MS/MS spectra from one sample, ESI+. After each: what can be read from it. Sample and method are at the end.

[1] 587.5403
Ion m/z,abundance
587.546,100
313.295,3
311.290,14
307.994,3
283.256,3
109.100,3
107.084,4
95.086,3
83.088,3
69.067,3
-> Ion formula C36H72N2NaO2+; adduct and structure open. Another ion of the same compound would help confirm this. Retention 237 s.

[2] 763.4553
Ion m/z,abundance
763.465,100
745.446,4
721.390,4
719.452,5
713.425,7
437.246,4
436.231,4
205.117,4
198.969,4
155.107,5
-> Neutral losses: H2O to 745.446. Small ions: 155.107 C9H15O2+. Retention 182 s.

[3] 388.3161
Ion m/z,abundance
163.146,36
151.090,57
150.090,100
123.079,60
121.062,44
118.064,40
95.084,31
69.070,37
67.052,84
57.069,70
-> Small ions: 69.070 C5H9+, 57.069 C4H9+. Retention 189 s.

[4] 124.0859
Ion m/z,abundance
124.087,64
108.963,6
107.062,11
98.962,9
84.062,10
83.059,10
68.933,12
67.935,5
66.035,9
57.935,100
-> Ion formula probably C6H10N3+. Some main peaks are unassigned, so the spectrum may be mixed. Retention 243 s.

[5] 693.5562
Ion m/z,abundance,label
693.563,100,C40H78NaO7+ (precursor)
637.369,5,
222.160,10,
161.092,11,C9H14NaO+
99.114,12,
88.088,7,
83.083,15,
80.954,5,
59.049,9,C3H7O+
57.069,5,C4H9+
-> Likely formula C40H78O7 ([M+Na]+, ion C40H78NaO7+). A better scan would help confirm this. Retention 211 s.

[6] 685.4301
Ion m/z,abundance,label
685.437,100,C42H63NaO4P+ (precursor)
542.118,1,
71.086,1,C5H11+
-> [M+Na]+ of C42H63O4P, probably Tris(2,4-di-tert-butylphenyl)phosphate, CC(C)(C)c1ccc(OP(=O)(Oc2ccc(C(C)(C)C)cc2C(C)(C)C)Oc2ccc(C(C)(C)C)cc2C(C)(C)C)c(C(C)(C)C)c1. Likely class: Organic phosphoric acids and derivatives. Another ion of the same compound would help confirm this. Retention 222 s.

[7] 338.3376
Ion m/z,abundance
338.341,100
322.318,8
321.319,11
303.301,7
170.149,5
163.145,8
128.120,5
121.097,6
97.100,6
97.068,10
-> Ion formula probably C22H44NO+. Retention 220 s.

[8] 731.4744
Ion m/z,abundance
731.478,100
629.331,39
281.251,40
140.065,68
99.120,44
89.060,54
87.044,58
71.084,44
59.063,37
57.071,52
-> Small ions: 89.060 C4H9O2+, 87.044 C4H7O2+, 71.084 C5H11+, 57.071 C4H9+. Possible markers: 89.060 (polyethylene glycol unit). Retention 207 s.

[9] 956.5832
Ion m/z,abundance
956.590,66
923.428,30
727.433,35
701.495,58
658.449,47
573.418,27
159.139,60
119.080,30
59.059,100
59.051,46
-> Small ions: 159.139 C9H19O2+, 59.059 C2H7N2+. Retention 191 s.

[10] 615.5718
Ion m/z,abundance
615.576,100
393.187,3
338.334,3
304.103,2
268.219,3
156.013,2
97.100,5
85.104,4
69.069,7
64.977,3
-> Small ions: 97.100 C7H13+, 69.069 C5H9+. Retention 236 s.

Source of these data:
Source: Antarctic bacteria
MS platform: Agilent QTOF
Study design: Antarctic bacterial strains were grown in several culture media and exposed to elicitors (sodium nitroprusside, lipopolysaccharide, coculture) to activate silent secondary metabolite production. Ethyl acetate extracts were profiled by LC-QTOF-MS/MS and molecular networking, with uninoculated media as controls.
Medium: M2
Treatment: sodium nitroprusside (SNP)
Dataset: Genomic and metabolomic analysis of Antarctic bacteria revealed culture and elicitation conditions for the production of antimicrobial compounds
